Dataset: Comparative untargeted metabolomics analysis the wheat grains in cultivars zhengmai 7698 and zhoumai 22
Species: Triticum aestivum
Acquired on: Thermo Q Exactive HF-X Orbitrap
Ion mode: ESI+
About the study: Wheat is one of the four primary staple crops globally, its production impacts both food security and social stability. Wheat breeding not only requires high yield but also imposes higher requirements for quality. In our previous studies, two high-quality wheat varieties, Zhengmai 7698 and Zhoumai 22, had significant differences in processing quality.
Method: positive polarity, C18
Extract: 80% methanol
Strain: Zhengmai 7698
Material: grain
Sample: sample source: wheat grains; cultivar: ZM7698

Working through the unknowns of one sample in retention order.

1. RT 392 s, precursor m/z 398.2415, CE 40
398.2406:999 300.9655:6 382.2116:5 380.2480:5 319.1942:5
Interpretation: Composition C21H33N3NaO3+; not identified further. This ion alone may not settle the call.

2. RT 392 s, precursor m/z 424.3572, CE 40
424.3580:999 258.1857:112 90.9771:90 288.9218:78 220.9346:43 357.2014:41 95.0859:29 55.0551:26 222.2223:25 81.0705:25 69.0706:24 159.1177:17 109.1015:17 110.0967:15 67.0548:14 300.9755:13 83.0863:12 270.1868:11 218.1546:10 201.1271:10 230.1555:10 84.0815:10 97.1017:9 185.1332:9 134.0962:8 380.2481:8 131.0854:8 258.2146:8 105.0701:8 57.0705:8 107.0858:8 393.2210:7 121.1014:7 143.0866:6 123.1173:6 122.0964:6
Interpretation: Ion formula probably C29H46NO+. This ion alone may not settle the call.
Peak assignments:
- m/z 424.3580 C29H46NO+ (precursor)
- m/z 270.1868 C18H24NO+
- m/z 258.1857 C17H24NO+
- m/z 230.1555 C15H20NO+
- m/z 222.2223 C15H28N+
- m/z 218.1546 C14H20NO+
- m/z 201.1271 C14H17O+
- m/z 185.1332 C14H17+
- m/z 159.1177 C12H15+
- m/z 143.0866 C11H11+
- m/z 134.0962 C9H12N+
- m/z 131.0854 C10H11+
- m/z 123.1173 C9H15+
- m/z 122.0964 C8H12N+
- m/z 121.1014 C9H13+
- m/z 110.0967 C7H12N+
- m/z 109.1015 C8H13+
- m/z 107.0858 C8H11+
- m/z 105.0701 C8H9+
- m/z 97.1017 C7H13+
- m/z 95.0859 C7H11+
- m/z 84.0815 C5H10N+
- m/z 83.0863 C6H11+
- m/z 81.0705 C6H9+
- m/z 69.0706 C5H9+
- m/z 67.0548 C5H7+
- m/z 57.0705 C4H9+
- m/z 55.0551 C4H7+

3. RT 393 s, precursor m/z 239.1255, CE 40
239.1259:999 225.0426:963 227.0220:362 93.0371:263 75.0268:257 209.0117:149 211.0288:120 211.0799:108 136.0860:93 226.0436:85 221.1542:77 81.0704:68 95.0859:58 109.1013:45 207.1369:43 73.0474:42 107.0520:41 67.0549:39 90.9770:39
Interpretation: Reads as siloxane background ion. The spectrum may be mixed.

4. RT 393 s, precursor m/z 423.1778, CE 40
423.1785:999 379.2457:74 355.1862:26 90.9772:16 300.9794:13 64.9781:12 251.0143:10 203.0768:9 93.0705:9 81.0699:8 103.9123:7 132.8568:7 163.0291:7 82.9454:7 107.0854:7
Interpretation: Low-mass fragments fit 107.0854 C8H11+, 93.0705 C7H9+, 81.0699 C6H9+. The spectrum may be mixed.

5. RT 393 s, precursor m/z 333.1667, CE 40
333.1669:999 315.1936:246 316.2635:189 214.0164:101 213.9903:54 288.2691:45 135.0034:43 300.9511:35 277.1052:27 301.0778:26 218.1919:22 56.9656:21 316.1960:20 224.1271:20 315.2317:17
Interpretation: Composition C17H26NaO5+; not identified further. This ion alone may not settle the call. The spectrum may be mixed.

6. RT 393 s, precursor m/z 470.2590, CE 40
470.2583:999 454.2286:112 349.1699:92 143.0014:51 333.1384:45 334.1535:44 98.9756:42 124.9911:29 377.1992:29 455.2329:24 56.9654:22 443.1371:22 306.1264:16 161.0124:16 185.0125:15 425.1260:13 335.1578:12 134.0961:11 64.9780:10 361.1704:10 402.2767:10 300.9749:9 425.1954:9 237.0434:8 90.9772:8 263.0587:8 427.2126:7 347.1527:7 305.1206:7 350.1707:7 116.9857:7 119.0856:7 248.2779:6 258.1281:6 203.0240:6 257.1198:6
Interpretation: Likely formula C33H32N3 ([M]+, ion C33H32N3+).

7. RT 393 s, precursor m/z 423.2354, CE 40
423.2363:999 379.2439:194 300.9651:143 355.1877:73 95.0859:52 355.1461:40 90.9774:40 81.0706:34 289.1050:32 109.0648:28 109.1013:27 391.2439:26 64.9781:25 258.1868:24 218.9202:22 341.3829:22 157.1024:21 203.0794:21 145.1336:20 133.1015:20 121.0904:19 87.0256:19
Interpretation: Low-mass fragments fit 133.1015 C10H13+, 109.1013 C8H13+, 95.0859 C7H11+, 81.0706 C6H9+. The spectrum may be mixed.

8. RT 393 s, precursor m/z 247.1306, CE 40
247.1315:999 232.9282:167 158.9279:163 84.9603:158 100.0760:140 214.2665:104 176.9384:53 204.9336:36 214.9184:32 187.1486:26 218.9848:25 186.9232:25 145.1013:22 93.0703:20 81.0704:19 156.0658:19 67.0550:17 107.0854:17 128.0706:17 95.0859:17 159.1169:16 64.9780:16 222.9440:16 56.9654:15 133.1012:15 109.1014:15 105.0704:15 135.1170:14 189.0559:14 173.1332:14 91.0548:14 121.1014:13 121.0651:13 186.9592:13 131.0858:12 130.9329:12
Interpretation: Ion formula probably C11H15N6O+. This spectrum alone may not be enough to confirm it.

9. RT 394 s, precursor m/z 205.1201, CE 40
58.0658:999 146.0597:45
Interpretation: Low-mass fragments fit 58.0658 C3H8N+. The spectrum may be mixed.

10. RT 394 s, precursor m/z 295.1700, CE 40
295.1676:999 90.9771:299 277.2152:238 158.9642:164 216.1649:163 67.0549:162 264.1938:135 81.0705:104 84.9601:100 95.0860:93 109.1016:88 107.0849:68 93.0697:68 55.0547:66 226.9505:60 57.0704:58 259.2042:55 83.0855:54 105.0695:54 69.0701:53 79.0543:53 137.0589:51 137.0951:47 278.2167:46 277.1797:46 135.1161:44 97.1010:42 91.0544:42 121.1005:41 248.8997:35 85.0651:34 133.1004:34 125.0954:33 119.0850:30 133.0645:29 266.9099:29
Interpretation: Low-mass fragments fit 109.1016 C8H13+, 105.0695 C8H9+, 97.1010 C7H13+, 95.0860 C7H11+, 93.0697 C7H9+, 91.0544 C7H7+, 85.0651 C5H9O+, 83.0855 C6H11+, 81.0705 C6H9+, 79.0543 C6H7+, 69.0701 C5H9+, 67.0549 C5H7+, 57.0704 C4H9+, 55.0547 C4H7+. The spectrum may be mixed.

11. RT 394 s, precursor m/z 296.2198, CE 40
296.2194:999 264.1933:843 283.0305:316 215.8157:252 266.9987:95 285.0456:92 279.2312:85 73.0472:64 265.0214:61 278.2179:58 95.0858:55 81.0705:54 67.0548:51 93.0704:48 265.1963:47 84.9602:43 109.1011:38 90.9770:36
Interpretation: Losses from the precursor: CH4O to 264.1933. Low-mass fragments fit 95.0858 C7H11+, 93.0704 C7H9+, 81.0705 C6H9+, 67.0548 C5H7+.

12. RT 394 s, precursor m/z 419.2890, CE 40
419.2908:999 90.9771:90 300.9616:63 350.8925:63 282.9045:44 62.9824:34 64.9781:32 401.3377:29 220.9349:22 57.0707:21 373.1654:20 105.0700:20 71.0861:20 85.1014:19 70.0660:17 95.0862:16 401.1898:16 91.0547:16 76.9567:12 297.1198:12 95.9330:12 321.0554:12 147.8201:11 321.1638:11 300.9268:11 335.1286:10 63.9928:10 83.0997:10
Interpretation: Ion formula probably C22H40N2NaO4+. This ion alone may not settle the call. The spectrum may be mixed.

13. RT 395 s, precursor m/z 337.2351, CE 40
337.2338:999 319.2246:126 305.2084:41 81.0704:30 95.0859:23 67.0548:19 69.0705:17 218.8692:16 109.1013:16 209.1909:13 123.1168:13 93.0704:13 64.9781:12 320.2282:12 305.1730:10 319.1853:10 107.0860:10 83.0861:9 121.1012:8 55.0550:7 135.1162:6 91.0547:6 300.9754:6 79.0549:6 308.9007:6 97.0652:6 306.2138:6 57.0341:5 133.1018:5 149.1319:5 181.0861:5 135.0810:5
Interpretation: Losses from the precursor: H2O to 319.2246. Low-mass fragments fit 123.1168 C9H15+, 121.1012 C9H13+, 109.1013 C8H13+, 107.0860 C8H11+, 95.0859 C7H11+, 93.0704 C7H9+, 83.0861 C6H11+, 81.0704 C6H9+, 69.0705 C5H9+, 67.0548 C5H7+, 55.0550 C4H7+.

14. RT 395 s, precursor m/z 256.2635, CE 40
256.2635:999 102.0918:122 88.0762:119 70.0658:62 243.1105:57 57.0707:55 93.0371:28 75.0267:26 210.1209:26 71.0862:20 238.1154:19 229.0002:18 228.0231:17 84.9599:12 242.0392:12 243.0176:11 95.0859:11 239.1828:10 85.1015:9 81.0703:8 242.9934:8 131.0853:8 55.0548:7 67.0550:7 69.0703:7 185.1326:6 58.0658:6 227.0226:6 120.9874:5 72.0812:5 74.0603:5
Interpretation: Composition C16H34NO+; not identified further. A better scan would help confirm this. The spectrum may be mixed.
Peak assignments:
- m/z 256.2635 C16H34NO+ (precursor)
- m/z 102.0918 C5H12NO+
- m/z 95.0859 C7H11+
- m/z 88.0762 C4H10NO+
- m/z 85.1015 C6H13+
- m/z 81.0703 C6H9+
- m/z 74.0603 C3H8NO+
- m/z 72.0812 C4H10N+
- m/z 71.0862 C5H11+
- m/z 70.0658 C4H8N+
- m/z 69.0703 C5H9+
- m/z 67.0550 C5H7+
- m/z 58.0658 C3H8N+
- m/z 57.0707 C4H9+
- m/z 55.0548 C4H7+
Structure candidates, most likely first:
- Lauryldiethanolamine, CCCCCCCCCCCCN(CCO)CCO as [M+H-H2O]+, p=0.20
- 4-Dodecylmorpholine, CCCCCCCCCCCCN1CCOCC1 as [M+H]+, p=0.09
- not listed, p=0.71

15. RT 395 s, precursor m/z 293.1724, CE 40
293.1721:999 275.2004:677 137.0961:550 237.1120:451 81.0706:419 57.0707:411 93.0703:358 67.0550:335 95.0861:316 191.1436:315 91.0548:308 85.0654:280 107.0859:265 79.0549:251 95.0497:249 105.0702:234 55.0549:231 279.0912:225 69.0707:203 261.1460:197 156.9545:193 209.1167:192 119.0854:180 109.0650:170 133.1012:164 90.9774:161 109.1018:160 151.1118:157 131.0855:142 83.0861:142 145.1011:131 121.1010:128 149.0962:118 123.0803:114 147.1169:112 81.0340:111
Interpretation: Ion formula probably C15H26NaO4+. This ion alone may not settle the call. The spectrum may be mixed.
Peak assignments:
- m/z 293.1721 C15H26NaO4+ (precursor)
- m/z 261.1460 C14H22NaO3+ loss of CH4O
- m/z 191.1436 C13H19O+
- m/z 151.1118 C10H15O+
- m/z 149.0962 C10H13O+
- m/z 147.1169 C11H15+
- m/z 145.1011 C11H13+
- m/z 137.0961 C9H13O+
- m/z 133.1012 C10H13+
- m/z 131.0855 C10H11+
- m/z 123.0803 C8H11O+
- m/z 121.1010 C9H13+
- m/z 119.0854 C9H11+
- m/z 109.1018 C8H13+
- m/z 109.0650 C7H9O+
- m/z 107.0859 C8H11+
- m/z 105.0702 C8H9+
- m/z 95.0861 C7H11+
- m/z 95.0497 C6H7O+
- m/z 93.0703 C7H9+
- m/z 91.0548 C7H7+
- m/z 85.0654 C5H9O+
- m/z 83.0861 C6H11+
- m/z 81.0706 C6H9+
- m/z 81.0340 C5H5O+
- m/z 79.0549 C6H7+
- m/z 69.0707 C5H9+
- m/z 67.0550 C5H7+
- m/z 57.0707 C4H9+
- m/z 55.0549 C4H7+
